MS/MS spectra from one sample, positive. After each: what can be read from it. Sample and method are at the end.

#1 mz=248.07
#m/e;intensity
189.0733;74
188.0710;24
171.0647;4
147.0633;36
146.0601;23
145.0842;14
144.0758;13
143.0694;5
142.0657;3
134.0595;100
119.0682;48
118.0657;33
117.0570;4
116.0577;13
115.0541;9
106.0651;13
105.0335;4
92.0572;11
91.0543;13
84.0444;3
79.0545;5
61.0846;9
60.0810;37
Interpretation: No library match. No confident formula. By mass alone: 118.0657 C8H8N+, 115.0541 C9H7+, 106.0651 C7H8N+, 91.0543 C7H7+, 79.0545 C6H7+, 60.0810 C3H10N+. Retention 8.0 min.

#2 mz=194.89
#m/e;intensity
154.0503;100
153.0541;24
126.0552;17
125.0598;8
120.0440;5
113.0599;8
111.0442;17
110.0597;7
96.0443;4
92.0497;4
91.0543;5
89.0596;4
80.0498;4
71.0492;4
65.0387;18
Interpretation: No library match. No confident formula. Retention 8.0 min.

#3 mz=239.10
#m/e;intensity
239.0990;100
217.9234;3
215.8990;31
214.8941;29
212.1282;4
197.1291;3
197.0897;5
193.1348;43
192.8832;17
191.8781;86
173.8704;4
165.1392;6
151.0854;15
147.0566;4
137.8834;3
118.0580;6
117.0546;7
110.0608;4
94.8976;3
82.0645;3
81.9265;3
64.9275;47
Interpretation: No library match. No confident formula. By mass alone: 117.0546 C5H9O3+. Retention 8.0 min.

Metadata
Species: Homo sapiens
Instrument: Q Exactive
Extract: chloroform/methanol/water (1:3:1)
Method: pHILIC, Q Exactive, positive mode MS/MS
Material: urine
Smoking: NonSmoker
Clinical group: resistant hypertension patients
Data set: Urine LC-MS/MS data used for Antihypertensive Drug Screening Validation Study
